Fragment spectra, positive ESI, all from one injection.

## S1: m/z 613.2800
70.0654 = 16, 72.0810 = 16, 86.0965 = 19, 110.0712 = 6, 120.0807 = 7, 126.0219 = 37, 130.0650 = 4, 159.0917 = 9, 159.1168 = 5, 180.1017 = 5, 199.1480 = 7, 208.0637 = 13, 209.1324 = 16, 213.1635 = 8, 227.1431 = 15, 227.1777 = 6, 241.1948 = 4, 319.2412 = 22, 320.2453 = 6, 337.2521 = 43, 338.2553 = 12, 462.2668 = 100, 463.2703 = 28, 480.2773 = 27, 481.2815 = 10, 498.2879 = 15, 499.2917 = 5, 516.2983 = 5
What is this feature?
[M+NH4]+ of C26H45NO10S2; a weak lead is 3-Sulfocholyltaurine, CC(CCC(=O)NCCS(=O)(=O)O)C1CCC2C3C(O)CC4CC(OS(=O)(=O)O)CCC4(C)C3CC(O)C12C or something close to it. Observed at 3.1 min.
Peak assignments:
  70.0654 = C4H8N+
  72.0810 = C4H10N+
  86.0965 = C5H12N+
  120.0807 = C8H10N+
  126.0219 = C2H8NO3S+
  130.0650 = C9H8N+
  159.0917 = C10H11N2+
  159.1168 = C12H15+
  180.1017 = C10H14NO2+
  199.1480 = C15H19+
  208.0637 = C7H14NO4S+
  213.1635 = C16H21+
  227.1431 = C16H19O+
  241.1948 = C18H25+
  480.2773 = C22H42NO10+
  516.2983 = C26H46NO7S+ (loss of H3NO3S)
Structure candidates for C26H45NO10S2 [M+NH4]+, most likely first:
  3-Sulfocholyltaurine, CC(CCC(=O)NCCS(=O)(=O)O)C1CCC2C3C(O)CC4CC(OS(=O)(=O)O)CCC4(C)C3CC(O)C12C: 0.28
  CC(CCC(=O)NCCS(=O)(=O)O)C1CCC2C3C(OS(=O)(=O)O)CC4CC(O)CCC4(C)C3CC(O)C12C: 0.14
  CC(CCC(=O)NCCS(=O)(=O)O)C1CCC2C3C(O)CC4CC(O)CCC4(C)C3CC(OS(=O)(=O)O)C12C (in silico): 0.03
  something else: 0.55

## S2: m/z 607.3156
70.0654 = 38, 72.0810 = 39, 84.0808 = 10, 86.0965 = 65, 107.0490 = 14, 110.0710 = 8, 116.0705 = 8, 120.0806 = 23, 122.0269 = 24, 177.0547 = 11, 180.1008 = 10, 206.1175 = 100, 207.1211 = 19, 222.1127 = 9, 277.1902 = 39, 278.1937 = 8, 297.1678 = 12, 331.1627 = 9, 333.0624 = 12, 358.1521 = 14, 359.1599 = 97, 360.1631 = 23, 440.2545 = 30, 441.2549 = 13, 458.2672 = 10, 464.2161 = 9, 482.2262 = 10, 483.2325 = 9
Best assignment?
Ion C33H43N4O7+, likely [M+H]+ of C33H42N4O7; structure open. A better scan would help confirm this. Observed at 3.1 min.
Peak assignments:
  70.0654 = C4H8N+
  72.0810 = C4H10N+
  84.0808 = C5H10N+
  86.0965 = C5H12N+
  107.0490 = C7H7O+
  110.0710 = C5H8N3+
  116.0705 = C5H10NO2+
  120.0806 = C8H10N+
  177.0547 = C10H9O3+
  180.1008 = C8H12N4O+•
  206.1175 = C12H16NO2+
  222.1127 = C12H16NO3+
  277.1902 = C16H25N2O2+
  297.1678 = C14H23N3O4+•
  333.0624 = C17H9N4O4+
  358.1521 = C19H22N2O5+•
  359.1599 = C19H23N2O5+
  440.2545 = C25H34N3O4+
  464.2161 = C26H30N3O5+
  482.2262 = C26H32N3O6+

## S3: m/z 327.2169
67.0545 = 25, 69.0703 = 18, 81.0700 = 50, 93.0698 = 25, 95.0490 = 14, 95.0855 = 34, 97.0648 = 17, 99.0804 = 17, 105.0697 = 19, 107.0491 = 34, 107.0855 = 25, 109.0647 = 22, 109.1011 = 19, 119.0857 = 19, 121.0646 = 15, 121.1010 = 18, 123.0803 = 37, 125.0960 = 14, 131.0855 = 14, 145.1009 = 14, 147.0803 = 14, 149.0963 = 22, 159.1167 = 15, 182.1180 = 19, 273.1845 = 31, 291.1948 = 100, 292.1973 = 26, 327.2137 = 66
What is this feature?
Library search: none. No formula scored well. Losses from the precursor: 2 H2O to 291.1948, 3 H2O to 273.1845. Low-mass fragments fit 149.0963 C10H13O+, 119.0857 C9H11+, 109.1011 C8H13+, 107.0855 C8H11+, 105.0697 C8H9+, 95.0855 C7H11+, 93.0698 C7H9+, 81.0700 C6H9+, 69.0703 C5H9+, 67.0545 C5H7+. Observed at 3.1 min.

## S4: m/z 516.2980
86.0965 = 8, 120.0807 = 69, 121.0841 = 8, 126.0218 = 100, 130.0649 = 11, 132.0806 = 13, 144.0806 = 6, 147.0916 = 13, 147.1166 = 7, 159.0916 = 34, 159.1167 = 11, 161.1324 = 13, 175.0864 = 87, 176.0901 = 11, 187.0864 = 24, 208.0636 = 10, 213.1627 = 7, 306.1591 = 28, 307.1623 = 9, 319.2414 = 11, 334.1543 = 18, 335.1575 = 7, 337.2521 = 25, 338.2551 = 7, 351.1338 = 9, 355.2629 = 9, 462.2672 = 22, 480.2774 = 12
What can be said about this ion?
[M+H]+ of C26H45NO7S; probably taurohyocholic acid, CC(CCC(=O)NCCS(=O)(=O)O)C1CCC2C3C(O)C(O)C4CC(O)CCC4(C)C3CCC12C or a near isomer. Observed at 3.2 min.
Peak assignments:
  86.0965 = C5H12N+
  120.0807 = C8H10N+
  126.0218 = C2H8NO3S+
  130.0649 = C9H8N+
  132.0806 = C9H10N+
  144.0806 = C10H10N+
  147.1166 = C11H15+
  159.1167 = C12H15+
  161.1324 = C12H17+
  208.0636 = C7H14NO4S+
  213.1627 = C16H21+
  319.2414 = C24H31+
  337.2521 = C24H33O+
  355.2629 = C24H35O2+
  462.2672 = C26H40NO4S+ (loss of 3 H2O)
  480.2774 = C26H42NO5S+ (loss of 2 H2O)
Structure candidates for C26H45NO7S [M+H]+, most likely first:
  taurohyocholic acid, CC(CCC(=O)NCCS(=O)(=O)O)C1CCC2C3C(O)C(O)C4CC(O)CCC4(C)C3CCC12C: 0.29
  CC(CCC(=O)NCCS(=O)(=O)O)C1CCC2C3(O)CCC4CC(O)CCC4(C)C3CC(O)C12C: 0.12
  CC(CCC(=O)NCCS(=O)(=O)O)C1CCC2C3C(O)CC4CC(O)CCC4(C)C3(O)CCC12C: 0.04
  something else: 0.55

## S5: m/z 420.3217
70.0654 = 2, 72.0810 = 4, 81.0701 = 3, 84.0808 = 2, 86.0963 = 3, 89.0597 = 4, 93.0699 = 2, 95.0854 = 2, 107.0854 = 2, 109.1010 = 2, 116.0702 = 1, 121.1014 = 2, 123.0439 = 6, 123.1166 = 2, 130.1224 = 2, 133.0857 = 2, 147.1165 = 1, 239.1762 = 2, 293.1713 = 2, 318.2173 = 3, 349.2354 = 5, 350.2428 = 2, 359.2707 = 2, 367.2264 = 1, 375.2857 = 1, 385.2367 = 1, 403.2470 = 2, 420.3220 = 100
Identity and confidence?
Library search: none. No formula scored well. Low-mass fragments fit 147.1165 C11H15+, 123.1166 C9H15+, 116.0702 C5H10NO2+, 109.1010 C8H13+, 107.0854 C8H11+, 95.0854 C7H11+, 93.0699 C7H9+, 89.0597 C4H9O2+, 86.0963 C5H12N+, 84.0808 C5H10N+, 81.0701 C6H9+, 72.0810 C4H10N+, 70.0654 C4H8N+. Observed at 3.2 min.

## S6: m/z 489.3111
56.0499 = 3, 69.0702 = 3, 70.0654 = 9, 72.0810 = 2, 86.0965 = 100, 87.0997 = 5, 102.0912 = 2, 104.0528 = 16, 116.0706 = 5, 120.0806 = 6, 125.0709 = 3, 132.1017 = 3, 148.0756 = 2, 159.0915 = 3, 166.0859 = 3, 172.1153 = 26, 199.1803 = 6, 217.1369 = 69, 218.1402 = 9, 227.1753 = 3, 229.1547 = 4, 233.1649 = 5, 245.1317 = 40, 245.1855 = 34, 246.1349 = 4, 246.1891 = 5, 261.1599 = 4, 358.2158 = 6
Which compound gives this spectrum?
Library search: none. No formula scored well. Low-mass fragments fit 120.0806 C8H10N+, 86.0965 C5H12N+, 70.0654 C4H8N+. Observed at 3.0 min.

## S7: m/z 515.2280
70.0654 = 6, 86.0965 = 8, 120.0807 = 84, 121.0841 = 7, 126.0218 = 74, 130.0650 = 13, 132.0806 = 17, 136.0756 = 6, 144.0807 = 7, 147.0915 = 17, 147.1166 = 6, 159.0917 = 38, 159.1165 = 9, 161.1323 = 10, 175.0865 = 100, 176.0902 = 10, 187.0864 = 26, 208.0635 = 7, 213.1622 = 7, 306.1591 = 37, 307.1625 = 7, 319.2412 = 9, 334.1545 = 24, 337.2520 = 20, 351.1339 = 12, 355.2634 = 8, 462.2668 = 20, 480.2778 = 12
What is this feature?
[M+H]+ of C29H30N4O5; probably NC(Cc1ccccc1)C(=O)NC(Cc1c[nH]c2ccccc12)C(=O)NC(Cc1ccc(O)cc1)C(=O)O or a near isomer. Observed at 3.1 min.
Peak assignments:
  70.0654 = C4H8N+
  86.0965 = C5H12N+
  120.0807 = C8H10N+
  130.0650 = C9H8N+
  132.0806 = C9H10N+
  136.0756 = C8H10NO+
  144.0807 = C10H10N+
  147.0915 = C9H11N2+
  147.1166 = C11H15+
  159.0917 = C10H11N2+
  159.1165 = C12H15+
  161.1323 = C12H17+
  175.0865 = C10H11N2O+
  187.0864 = C11H11N2O+
  306.1591 = C19H20N3O+
  334.1545 = C20H20N3O2+
  351.1339 = C20H19N2O4+
Structure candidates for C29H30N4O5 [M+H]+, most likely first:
  NC(Cc1ccccc1)C(=O)NC(Cc1c[nH]c2ccccc12)C(=O)NC(Cc1ccc(O)cc1)C(=O)O: 0.76
  something else: 0.24

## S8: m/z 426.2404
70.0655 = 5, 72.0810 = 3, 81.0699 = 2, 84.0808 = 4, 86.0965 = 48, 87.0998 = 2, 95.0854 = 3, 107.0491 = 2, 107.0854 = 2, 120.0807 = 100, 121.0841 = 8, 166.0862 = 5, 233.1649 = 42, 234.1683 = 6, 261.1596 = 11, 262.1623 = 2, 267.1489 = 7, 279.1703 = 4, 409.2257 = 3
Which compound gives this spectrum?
[M+H]+ of C24H31N3O4; a weak lead is Leu-Phe-Phe, CC(C)CC(N)C(=O)NC(Cc1ccccc1)C(=O)NC(Cc1ccccc1)C(=O)O or something close to it. Observed at 3.1 min.
Peak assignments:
  70.0655 = C4H8N+
  84.0808 = C5H10N+
  86.0965 = C5H12N+
  120.0807 = C8H10N+
  166.0862 = C9H12NO2+
  233.1649 = C14H21N2O+
  261.1596 = C15H21N2O2+
  267.1489 = C17H19N2O+
  279.1703 = C15H23N2O3+
Structure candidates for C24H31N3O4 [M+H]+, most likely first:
  Phe-Leu-Phe, CC(C)CC(NC(=O)C(N)Cc1ccccc1)C(=O)NC(Cc1ccccc1)C(=O)O: 0.25
  Leu-Phe-Phe, CC(C)CC(N)C(=O)NC(Cc1ccccc1)C(=O)NC(Cc1ccccc1)C(=O)O: 0.14
  Phe-Phe-Leu, CC(C)CC(NC(=O)C(Cc1ccccc1)NC(=O)C(N)Cc1ccccc1)C(=O)O: 0.04
  Phe-Ile-Phe, CCC(C)C(NC(=O)C(N)Cc1ccccc1)C(=O)NC(Cc1ccccc1)C(=O)O: 0.03
  something else: 0.54

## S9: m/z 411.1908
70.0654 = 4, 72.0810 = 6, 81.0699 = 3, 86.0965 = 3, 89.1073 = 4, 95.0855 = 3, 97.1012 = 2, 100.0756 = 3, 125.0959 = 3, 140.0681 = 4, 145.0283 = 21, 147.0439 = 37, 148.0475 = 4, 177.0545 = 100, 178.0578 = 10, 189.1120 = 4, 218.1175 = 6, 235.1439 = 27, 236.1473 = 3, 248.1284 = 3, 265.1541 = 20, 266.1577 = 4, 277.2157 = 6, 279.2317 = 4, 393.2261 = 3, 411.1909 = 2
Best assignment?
Likely COc1cc(C=CC(=O)NCCCCNC(=O)C=Cc2ccc(O)cc2)ccc1O (C23H26N2O5, [M+H]+). Observed at 3.2 min.
Peak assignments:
  72.0810 = C4H10N+
  145.0283 = C9H5O2+
  147.0439 = C9H7O2+ coumaroyl acylium
  177.0545 = C10H9O3+ feruloyl acylium
  189.1120 = C9H17O4+
  218.1175 = C13H16NO2+ (piece *CCCCNC(=O)C=Cc1ccc(O)cc1)
  235.1439 = C13H19N2O2+ (piece *NCCCCNC(=O)C=Cc1ccc(O)cc1)
  265.1541 = C14H21N2O3+
  411.1909 = precursor
Structure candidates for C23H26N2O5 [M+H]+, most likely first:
  COc1cc(C=CC(=O)NCCCCNC(=O)C=Cc2ccc(O)cc2)ccc1O: 0.72
  Coumaroyl feruloylputrescine, COc1cc(C=CC(=O)N(CCCCN)C(=O)C=Cc2ccc(O)cc2)ccc1O: 0.04
  something else: 0.24

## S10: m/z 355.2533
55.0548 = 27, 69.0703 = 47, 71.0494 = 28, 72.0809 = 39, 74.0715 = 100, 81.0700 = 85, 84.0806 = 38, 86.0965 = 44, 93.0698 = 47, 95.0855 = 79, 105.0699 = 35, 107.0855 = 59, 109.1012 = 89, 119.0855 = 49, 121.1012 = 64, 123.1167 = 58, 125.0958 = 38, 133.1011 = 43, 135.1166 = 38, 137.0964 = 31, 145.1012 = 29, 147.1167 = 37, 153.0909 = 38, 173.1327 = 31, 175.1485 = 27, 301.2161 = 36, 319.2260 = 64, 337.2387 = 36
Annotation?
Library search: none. No formula scored well. Low-mass fragments fit 147.1167 C11H15+, 145.1012 C11H13+, 137.0964 C9H13O+, 135.1166 C10H15+, 133.1011 C10H13+, 123.1167 C9H15+, 119.0855 C9H11+, 109.1012 C8H13+, 107.0855 C8H11+, 105.0699 C8H9+, 95.0855 C7H11+, 93.0698 C7H9+, 86.0965 C5H12N+, 84.0806 C5H10N+, 81.0700 C6H9+, 74.0715 C2H8N3+, 72.0809 C4H10N+, 71.0494 C4H7O+, 69.0703 C5H9+, 55.0548 C4H7+. Observed at 3.1 min.

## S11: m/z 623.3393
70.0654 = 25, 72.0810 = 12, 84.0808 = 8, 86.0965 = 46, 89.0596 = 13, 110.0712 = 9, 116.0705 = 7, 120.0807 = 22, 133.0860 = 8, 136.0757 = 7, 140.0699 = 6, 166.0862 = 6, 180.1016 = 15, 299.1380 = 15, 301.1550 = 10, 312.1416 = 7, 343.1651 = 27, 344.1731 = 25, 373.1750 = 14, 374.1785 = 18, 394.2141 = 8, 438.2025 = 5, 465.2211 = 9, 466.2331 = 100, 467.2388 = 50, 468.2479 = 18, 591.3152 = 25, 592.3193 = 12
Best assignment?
Ion formula probably C34H47N4O7+. Observed at 3.2 min.
Peak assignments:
  70.0654 = C4H8N+
  72.0810 = C4H10N+
  84.0808 = C5H10N+
  86.0965 = C5H12N+
  110.0712 = C5H8N3+
  116.0705 = C5H10NO2+
  120.0807 = C8H10N+
  136.0757 = C8H10NO+
  140.0699 = C7H10NO2+
  166.0862 = C9H12NO2+
  180.1016 = C10H14NO2+
  299.1380 = C17H19N2O3+
  301.1550 = C17H21N2O3+
  343.1651 = C19H23N2O4+
  344.1731 = C19H24N2O4+•
  373.1750 = C20H25N2O5+
  374.1785 = C15H26N4O7+•
  438.2025 = C24H28N3O5+
  466.2331 = C26H32N3O5+
  468.2479 = C26H34N3O5+
  591.3152 = C33H43N4O6+ (loss of CH4O)

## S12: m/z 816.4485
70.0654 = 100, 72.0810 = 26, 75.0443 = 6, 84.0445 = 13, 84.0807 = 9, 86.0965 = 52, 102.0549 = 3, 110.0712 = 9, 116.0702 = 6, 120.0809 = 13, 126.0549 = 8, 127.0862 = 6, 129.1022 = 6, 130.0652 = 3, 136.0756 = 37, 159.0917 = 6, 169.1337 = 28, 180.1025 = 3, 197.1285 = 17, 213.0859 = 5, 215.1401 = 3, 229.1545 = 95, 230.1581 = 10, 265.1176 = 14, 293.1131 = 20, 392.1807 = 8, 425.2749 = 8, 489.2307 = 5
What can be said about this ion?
Ion C40H62N7O11+, likely [M+H]+ of C40H61N7O11; structure open. Observed at 3.0 min.
Peak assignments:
  70.0654 = C4H8N+
  72.0810 = C4H10N+
  75.0443 = C3H7O2+
  84.0445 = C4H6NO+
  84.0807 = C5H10N+
  86.0965 = C5H12N+
  110.0712 = C5H8N3+
  116.0702 = C5H10NO2+
  120.0809 = C8H10N+
  126.0549 = C6H8NO2+
  127.0862 = C6H11N2O+
  129.1022 = C6H13N2O+
  136.0756 = C8H10NO+
  159.0917 = C10H11N2+
  169.1337 = C9H17N2O+
  197.1285 = C10H17N2O2+
  229.1545 = C11H21N2O3+
  265.1176 = C13H17N2O4+

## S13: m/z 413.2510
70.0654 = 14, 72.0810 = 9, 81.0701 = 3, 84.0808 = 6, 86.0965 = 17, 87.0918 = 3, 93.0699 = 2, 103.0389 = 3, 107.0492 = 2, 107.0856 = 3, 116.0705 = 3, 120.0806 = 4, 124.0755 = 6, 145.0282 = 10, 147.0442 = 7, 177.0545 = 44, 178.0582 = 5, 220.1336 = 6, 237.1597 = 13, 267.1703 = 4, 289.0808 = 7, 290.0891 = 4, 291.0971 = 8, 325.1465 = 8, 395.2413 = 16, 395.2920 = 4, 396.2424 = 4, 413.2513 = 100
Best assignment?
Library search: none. No formula scored well. Losses from the precursor: H2O to 395.2413. Low-mass fragments fit 120.0806 C8H10N+, 116.0705 C5H10NO2+, 107.0856 C8H11+, 107.0492 C7H7O+, 103.0389 C4H7O3+, 93.0699 C7H9+, 87.0918 C4H11N2+, 86.0965 C5H12N+, 84.0808 C5H10N+, 81.0701 C6H9+, 72.0810 C4H10N+, 70.0654 C4H8N+. Observed at 3.0 min.

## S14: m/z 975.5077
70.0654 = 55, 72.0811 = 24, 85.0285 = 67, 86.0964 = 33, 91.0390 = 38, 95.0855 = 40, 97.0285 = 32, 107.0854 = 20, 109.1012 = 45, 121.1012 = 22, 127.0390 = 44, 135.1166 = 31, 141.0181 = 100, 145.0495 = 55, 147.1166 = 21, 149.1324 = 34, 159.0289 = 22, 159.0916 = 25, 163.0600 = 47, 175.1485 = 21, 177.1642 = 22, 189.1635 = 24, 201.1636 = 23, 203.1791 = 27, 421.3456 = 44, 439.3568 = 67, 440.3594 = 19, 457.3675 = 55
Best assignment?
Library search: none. No formula scored well. Low-mass fragments fit 159.0916 C10H11N2+, 149.1324 C11H17+, 147.1166 C11H15+, 135.1166 C10H15+, 109.1012 C8H13+, 107.0854 C8H11+, 97.0285 C5H5O2+, 95.0855 C7H11+, 91.0390 C3H7O3+, 86.0964 C5H12N+, 85.0285 C4H5O2+, 72.0811 C4H10N+, 70.0654 C4H8N+. Observed at 3.1 min.

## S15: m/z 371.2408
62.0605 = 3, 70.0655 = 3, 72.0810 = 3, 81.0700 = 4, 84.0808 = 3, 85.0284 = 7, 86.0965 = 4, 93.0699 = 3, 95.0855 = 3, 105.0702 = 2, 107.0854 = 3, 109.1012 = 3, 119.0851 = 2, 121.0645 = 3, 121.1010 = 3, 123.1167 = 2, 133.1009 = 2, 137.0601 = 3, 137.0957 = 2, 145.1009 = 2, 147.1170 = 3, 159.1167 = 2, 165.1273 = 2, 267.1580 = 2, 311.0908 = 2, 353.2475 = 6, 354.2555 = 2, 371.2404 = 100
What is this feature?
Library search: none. No formula scored well. Low-mass fragments fit 159.1167 C12H15+, 147.1170 C11H15+, 145.1009 C11H13+, 133.1009 C10H13+, 123.1167 C9H15+, 119.0851 C9H11+, 109.1012 C8H13+, 107.0854 C8H11+, 105.0702 C8H9+, 95.0855 C7H11+, 93.0699 C7H9+, 86.0965 C5H12N+, 85.0284 C4H5O2+, 84.0808 C5H10N+, 81.0700 C6H9+, 72.0810 C4H10N+, 70.0655 C4H8N+, 62.0605 C2H8NO+. Observed at 3.1 min.

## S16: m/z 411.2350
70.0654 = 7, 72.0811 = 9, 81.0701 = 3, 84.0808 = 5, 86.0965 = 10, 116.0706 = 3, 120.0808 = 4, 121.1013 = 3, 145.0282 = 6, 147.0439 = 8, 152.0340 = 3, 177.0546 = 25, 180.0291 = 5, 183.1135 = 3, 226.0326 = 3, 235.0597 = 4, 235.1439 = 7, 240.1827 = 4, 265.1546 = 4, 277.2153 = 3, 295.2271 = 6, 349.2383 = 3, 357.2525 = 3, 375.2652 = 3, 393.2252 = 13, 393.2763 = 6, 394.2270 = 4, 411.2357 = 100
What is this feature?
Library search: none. No formula scored well. Losses from the precursor: H2O to 393.2252. Low-mass fragments fit 120.0808 C8H10N+, 116.0706 C5H10NO2+, 86.0965 C5H12N+, 84.0808 C5H10N+, 81.0701 C6H9+, 72.0811 C4H10N+, 70.0654 C4H8N+. Observed at 3.0 min.

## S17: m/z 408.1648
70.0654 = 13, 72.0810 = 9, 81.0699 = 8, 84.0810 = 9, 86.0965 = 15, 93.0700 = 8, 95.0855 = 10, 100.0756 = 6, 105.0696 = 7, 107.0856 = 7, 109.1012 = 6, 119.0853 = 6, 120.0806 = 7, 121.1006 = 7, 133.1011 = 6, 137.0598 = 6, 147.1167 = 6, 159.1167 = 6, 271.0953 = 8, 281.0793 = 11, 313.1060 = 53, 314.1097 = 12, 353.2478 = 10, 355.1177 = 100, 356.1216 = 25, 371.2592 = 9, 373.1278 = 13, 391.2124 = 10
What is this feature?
Ion C20H26NO8+, likely [M+NH4]+ of C20H22O8; structure open. Observed at 3.0 min.
Peak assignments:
  81.0699 = C6H9+
  93.0700 = C7H9+
  95.0855 = C7H11+
  105.0696 = C8H9+
  107.0856 = C8H11+
  109.1012 = C8H13+
  119.0853 = C9H11+
  133.1011 = C10H13+
  137.0598 = C8H9O2+
  147.1167 = C11H15+
  159.1167 = C12H15+
  271.0953 = C16H15O4+
  281.0793 = C17H13O4+
  313.1060 = C18H17O5+ (loss of C2H9NO3)
  355.1177 = C20H19O6+ (loss of 2 H2O + NH3)
  373.1278 = C20H21O7+ (loss of H2O + NH3)
Structure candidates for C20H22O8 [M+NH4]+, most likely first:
  COc1cc(CCC(=O)O)cc(-c2cc(CCC(=O)O)cc(OC)c2O)c1O: 0.43
  COc1ccc(-c2c(C(=O)O)cc(OC)c(OC)c2OC)c(CCC(=O)O)c1: 0.05
  something else: 0.52

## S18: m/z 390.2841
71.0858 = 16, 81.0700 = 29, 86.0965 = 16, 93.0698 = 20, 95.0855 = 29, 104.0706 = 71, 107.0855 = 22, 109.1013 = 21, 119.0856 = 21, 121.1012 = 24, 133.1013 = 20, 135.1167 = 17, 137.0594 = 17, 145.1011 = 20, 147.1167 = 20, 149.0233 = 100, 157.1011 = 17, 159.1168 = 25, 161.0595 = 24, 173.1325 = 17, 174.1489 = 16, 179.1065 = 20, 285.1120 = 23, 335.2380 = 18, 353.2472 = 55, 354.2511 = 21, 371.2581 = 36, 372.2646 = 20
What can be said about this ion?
Ion formula probably C20H40NO6+. A better scan would help confirm this. Observed at 3.2 min.
Peak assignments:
  71.0858 = C5H11+
  81.0700 = C6H9+
  93.0698 = C7H9+
  95.0855 = C7H11+
  107.0855 = C8H11+
  109.1013 = C8H13+
  119.0856 = C9H11+
  133.1013 = C10H13+
  135.1167 = C10H15+
  137.0594 = C8H9O2+
  145.1011 = C11H13+
  147.1167 = C11H15+
  149.0233 = C8H5O3+
  157.1011 = C12H13+
  159.1168 = C12H15+
  161.0595 = C10H9O2+
  173.1325 = C13H17+
  174.1489 = C9H20NO2+
  179.1065 = C11H15O2+

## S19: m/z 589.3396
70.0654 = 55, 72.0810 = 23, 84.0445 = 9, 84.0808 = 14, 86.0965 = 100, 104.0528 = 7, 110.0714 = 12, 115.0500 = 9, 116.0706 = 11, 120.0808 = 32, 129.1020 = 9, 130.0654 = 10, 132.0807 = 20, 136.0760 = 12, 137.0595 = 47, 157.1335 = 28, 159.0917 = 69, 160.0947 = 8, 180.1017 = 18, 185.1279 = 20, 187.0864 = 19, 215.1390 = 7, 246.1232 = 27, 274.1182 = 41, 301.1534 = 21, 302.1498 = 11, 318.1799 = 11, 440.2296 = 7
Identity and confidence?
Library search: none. No formula scored well. Low-mass fragments fit 159.0917 C10H11N2+, 136.0760 C8H10NO+, 132.0807 C9H10N+, 130.0654 C9H8N+, 120.0808 C8H10N+, 116.0706 C5H10NO2+, 115.0500 C4H7N2O2+, 86.0965 C5H12N+, 84.0808 C5H10N+, 84.0445 C4H6NO+, 72.0810 C4H10N+, 70.0654 C4H8N+. Observed at 3.1 min.

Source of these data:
Source: Mus musculus
Instrument: Q Exactive
Preparation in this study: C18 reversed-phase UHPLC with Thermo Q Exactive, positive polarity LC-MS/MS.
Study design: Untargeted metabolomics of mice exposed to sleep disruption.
Sample metadata: strain: C57BL/6N; method: C18 reversed-phase UHPLC, positive mode, Q Exactive; treatment: sleep disruption (group not specified)
Dataset: ONR MouseStudy
Tags: Sleep disruption
